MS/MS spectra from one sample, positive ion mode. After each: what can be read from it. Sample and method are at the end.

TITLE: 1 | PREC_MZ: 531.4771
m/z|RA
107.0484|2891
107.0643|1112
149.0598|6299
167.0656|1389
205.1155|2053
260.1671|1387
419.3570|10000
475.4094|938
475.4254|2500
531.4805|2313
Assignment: Ion formula probably C35H63O3+. This scan alone may not settle the call. It comes off at 8.2 min.

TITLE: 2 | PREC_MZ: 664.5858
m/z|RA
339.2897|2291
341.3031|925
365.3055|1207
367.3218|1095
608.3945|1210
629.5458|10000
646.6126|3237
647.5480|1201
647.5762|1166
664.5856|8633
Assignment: Ion formula probably C41H78NO5+. This scan alone may not settle the call. It comes off at 8.2 min.

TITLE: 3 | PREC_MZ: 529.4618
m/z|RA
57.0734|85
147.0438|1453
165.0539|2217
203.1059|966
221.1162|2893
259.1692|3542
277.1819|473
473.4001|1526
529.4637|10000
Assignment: Tentatively CCCCCCCCCCCCCCCCCCOC(=O)C=Cc1cc(C(C)(C)C)c(O)c(C(C)(C)C)c1 or a related isomer (C35H60O3, [M+H]+). It comes off at 8.4 min.
Fragment ions: 529.4637: precursor | 473.4001: C31H53O3+ (C4H8 lost) | 277.1819: C17H25O3+ | 259.1692: C17H23O2+ | 147.0438: C9H7O2+
Candidates for C35H60O3 [M+H]+, with the chance of each: 0.69 CCCCCCCCCCCCCCCCCCOC(=O)C=Cc1cc(C(C)(C)C)c(O)c(C(C)(C)C)c1 | 0.31 none of these

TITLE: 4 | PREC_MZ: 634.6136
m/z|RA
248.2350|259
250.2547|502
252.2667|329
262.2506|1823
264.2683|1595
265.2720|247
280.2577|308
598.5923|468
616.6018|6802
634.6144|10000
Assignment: Likely formula C41H79NO3 ([M+H]+, ion C41H80NO3+). This scan alone may not settle the call. It comes off at 8.4 min.
Fragment ions: 634.6144: precursor | 616.6018: C41H78NO2+ (H2O lost) | 598.5923: C41H76NO+ (2 H2O lost) | 264.2683: C18H34N+ | 250.2547: C17H32N+

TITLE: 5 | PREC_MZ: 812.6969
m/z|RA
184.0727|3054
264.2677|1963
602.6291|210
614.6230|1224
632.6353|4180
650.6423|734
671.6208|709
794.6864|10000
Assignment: Neutral losses: H2O to 794.6864, C6H12O6 to 632.6353. Formula: undetermined. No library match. It comes off at 8.4 min.

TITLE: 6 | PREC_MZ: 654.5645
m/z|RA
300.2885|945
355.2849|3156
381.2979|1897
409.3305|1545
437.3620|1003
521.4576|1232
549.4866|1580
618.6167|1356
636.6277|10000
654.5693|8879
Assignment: Ion formula probably C39H76NO6+. It comes off at 8.4 min.

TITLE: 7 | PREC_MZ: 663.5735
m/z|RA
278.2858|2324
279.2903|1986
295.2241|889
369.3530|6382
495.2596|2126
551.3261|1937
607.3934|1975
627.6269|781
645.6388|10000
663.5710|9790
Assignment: Composition C45H75O3+; not identified further. This scan alone may not settle the call. It comes off at 8.6 min.

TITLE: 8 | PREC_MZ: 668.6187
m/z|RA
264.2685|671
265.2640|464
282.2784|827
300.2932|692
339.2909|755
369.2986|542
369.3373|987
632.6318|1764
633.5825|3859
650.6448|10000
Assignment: Composition C41H82NO5+; not identified further. This scan alone may not settle the call. It comes off at 8.6 min.

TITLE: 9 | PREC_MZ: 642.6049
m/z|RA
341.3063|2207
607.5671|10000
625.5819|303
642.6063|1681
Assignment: Ion formula probably C39H80NO5+. It comes off at 8.9 min.
Fragment ions: 642.6063: precursor | 607.5671: C39H75O4+ (H2O + NH3 lost) | 341.3063: C21H41O3+

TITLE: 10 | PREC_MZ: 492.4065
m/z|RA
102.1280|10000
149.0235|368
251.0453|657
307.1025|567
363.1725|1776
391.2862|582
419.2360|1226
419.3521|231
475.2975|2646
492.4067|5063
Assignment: Low-mass fragments fit 102.1280 C6H16N+. Tentative formulas, best first: C30H54NO4+ (score 0.28, explains 44%). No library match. It comes off at 9.1 min.

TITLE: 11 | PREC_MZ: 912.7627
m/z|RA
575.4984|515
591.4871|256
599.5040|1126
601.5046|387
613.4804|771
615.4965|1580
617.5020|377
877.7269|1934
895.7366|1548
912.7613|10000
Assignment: Ion formula probably C57H100NO7+. The selected precursor is its M+2 isotope peak. It comes off at 9.2 min.

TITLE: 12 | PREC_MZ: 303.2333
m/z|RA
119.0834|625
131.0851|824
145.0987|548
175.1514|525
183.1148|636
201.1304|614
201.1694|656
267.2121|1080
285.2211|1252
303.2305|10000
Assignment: Neutral losses: 2 H2O to 267.2121. Tentative formulas, best first: C20H31O2+ (score 0.85, explains 38%). Assuming C20H31O2+: peaks explained: 285.2211 C20H29O+, 267.2121 C20H27+, 131.0851 C10H11+. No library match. It comes off at 9.2 min.

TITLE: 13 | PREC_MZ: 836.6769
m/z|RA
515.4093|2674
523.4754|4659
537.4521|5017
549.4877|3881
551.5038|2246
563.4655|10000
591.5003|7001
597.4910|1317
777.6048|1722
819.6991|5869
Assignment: Ion formula probably C53H90NO6+. It comes off at 9.3 min.
Fragment ions: 777.6048: C50H81O6+ (C3H9N lost) | 597.4910: C39H65O4+ | 591.5003: C37H67O5+ | 563.4655: C35H63O5+ | 551.5038: C35H67O4+ | 549.4877: C35H65O4+ | 537.4521: C33H61O5+ | 523.4754: C33H63O4+ | 515.4093: C33H55O4+

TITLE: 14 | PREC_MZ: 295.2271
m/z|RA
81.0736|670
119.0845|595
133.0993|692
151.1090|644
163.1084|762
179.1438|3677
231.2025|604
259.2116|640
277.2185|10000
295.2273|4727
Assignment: Tentatively the lipid FA 18:3;O (C18H30O3, [M+H]+). It comes off at 9.5 min.
Fragment ions: 295.2273: precursor | 277.2185: C18H29O2+ (H2O lost) | 179.1438: C12H19O+

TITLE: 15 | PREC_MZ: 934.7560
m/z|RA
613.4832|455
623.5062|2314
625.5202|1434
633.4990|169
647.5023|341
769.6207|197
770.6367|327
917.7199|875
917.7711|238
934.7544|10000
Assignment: Likely formula C59H96O7 ([M+NH4]+, ion C59H100NO7+). Likely class: Glycerolipids. It comes off at 9.6 min.
Fragment ions: 934.7544: precursor | 770.6367: C56H82O+• | 647.5023: C43H67O4+ | 625.5202: C41H69O4+ | 623.5062: C41H67O4+ | 613.4832: C39H65O5+

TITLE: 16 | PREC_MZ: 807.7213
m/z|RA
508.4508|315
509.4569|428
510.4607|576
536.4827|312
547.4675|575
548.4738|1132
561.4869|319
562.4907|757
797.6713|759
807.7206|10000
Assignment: Ion formula probably C49H95N2O6+. It comes off at 9.8 min.
Fragment ions: 807.7206: precursor | 547.4675: C30H63N2O6+ | 509.4569: C32H61O4+

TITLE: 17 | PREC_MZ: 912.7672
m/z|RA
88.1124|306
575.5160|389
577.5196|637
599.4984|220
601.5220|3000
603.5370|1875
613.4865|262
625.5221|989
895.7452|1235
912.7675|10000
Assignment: Ion formula probably C57H102NO7+. It comes off at 9.9 min.
Fragment ions: 912.7675: precursor | 895.7452: C57H99O7+ (NH3 lost) | 625.5221: C41H69O4+ | 613.4865: C39H65O5+ | 603.5370: C39H71O4+ | 601.5220: C39H69O4+ | 577.5196: C37H69O4+

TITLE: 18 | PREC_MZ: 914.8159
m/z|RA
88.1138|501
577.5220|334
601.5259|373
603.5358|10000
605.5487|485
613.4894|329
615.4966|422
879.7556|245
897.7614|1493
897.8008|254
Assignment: Likely formula C58H104O6 ([M+NH4]+, ion C58H108NO6+). This scan alone may not settle the call. It comes off at 10.0 min.
Fragment ions: 605.5487: C39H73O4+ | 603.5358: C39H71O4+

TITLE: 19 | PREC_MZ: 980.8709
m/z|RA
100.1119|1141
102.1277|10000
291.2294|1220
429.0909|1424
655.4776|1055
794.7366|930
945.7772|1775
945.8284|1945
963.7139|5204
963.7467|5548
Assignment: Low-mass fragments fit 102.1277 C6H16N+, 100.1119 C6H14N+. Formula: undetermined. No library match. It comes off at 10.1 min.

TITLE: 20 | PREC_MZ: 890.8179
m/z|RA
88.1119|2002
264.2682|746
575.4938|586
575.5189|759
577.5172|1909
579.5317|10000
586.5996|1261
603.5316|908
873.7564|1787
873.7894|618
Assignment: Ion formula probably C56H108NO6+. This scan alone may not settle the call. It comes off at 10.2 min.

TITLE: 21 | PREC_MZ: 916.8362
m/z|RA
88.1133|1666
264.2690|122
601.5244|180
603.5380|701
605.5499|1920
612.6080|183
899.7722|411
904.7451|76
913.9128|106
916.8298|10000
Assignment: Composition C58H110NO6+; not identified further. This scan alone may not settle the call. It comes off at 10.2 min.
Fragment ions: 916.8298: precursor | 612.6080: C42H78NO+ | 605.5499: C39H73O4+ | 603.5380: C39H71O4+ | 601.5244: C39H69O4+ | 264.2690: C18H34N+

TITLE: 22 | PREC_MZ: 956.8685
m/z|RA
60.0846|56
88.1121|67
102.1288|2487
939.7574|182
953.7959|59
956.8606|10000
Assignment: Ion formula probably C61H114NO6+. This scan alone may not settle the call. It comes off at 10.2 min.

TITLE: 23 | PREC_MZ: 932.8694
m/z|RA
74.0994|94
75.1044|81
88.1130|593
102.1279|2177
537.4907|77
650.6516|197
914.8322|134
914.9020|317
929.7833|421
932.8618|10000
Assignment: Ion formula probably C59H114NO6+. This scan alone may not settle the call. It comes off at 10.4 min.

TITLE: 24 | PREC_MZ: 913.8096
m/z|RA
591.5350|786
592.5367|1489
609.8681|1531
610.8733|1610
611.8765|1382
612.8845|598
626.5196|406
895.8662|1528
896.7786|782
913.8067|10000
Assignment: Ion formula probably C58H106NO6+. The selected precursor is its M+1 isotope peak. It comes off at 10.4 min.

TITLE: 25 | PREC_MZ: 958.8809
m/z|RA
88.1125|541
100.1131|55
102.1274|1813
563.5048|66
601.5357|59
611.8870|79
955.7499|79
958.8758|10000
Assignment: Low-mass fragments fit 102.1274 C6H16N+, 88.1125 C5H14N+. Formula: undetermined. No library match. It comes off at 10.5 min.

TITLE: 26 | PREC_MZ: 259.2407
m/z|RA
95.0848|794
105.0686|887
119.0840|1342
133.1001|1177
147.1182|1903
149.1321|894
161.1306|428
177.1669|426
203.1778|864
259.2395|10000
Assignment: Neutral losses: C4H8 to 203.1778. Low-mass fragments fit 149.1321 C11H17+. Formula: undetermined. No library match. It comes off at 10.7 min.

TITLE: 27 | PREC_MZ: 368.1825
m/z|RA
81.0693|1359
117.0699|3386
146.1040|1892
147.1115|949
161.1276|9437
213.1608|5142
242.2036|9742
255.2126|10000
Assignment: Low-mass fragments fit 117.0699 C9H9+, 81.0693 C6H9+. Formula: undetermined. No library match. It comes off at 10.7 min.

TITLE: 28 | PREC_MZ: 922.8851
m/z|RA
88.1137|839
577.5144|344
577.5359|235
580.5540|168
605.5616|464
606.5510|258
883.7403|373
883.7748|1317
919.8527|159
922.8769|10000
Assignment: Ion formula probably C58H116NO6+. This scan alone may not settle the call. It comes off at 10.8 min.

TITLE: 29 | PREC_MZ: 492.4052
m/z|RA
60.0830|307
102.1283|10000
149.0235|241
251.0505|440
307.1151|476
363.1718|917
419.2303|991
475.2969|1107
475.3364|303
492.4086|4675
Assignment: Low-mass fragments fit 102.1283 C6H16N+. Tentative formulas, best first: C30H54NO4+ (score 0.25, explains 39%). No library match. It comes off at 10.9 min.

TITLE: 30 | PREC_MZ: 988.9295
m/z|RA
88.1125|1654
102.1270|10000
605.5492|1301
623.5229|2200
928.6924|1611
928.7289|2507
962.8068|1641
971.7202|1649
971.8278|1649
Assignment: Composition C63H122NO6+; not identified further. This scan alone may not settle the call. It comes off at 10.9 min.

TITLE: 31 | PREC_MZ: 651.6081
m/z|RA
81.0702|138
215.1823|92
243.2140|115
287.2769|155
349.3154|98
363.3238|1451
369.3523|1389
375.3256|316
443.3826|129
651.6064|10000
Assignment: Low-mass fragments fit 81.0702 C6H9+. Formula: undetermined. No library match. It comes off at 10.9 min.

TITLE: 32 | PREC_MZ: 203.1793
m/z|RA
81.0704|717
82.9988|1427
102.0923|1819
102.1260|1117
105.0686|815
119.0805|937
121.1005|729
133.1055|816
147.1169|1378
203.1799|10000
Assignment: Composition C15H23+; not identified further. It comes off at 11.0 min.

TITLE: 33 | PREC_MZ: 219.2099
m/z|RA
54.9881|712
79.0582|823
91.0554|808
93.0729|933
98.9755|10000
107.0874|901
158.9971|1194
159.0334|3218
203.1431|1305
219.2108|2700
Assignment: Ion formula probably C16H27+. This spectrum alone may not be enough to confirm it. Much of the strong signal is not assigned to this ion. It comes off at 11.0 min.

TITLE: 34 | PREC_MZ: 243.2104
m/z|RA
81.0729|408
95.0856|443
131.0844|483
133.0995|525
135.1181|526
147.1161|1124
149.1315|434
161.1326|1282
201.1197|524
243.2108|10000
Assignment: Ion formula probably C18H27+. This scan alone may not settle the call. It comes off at 11.0 min.

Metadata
Organism: Homo sapiens
Sample: material: plasma
Title: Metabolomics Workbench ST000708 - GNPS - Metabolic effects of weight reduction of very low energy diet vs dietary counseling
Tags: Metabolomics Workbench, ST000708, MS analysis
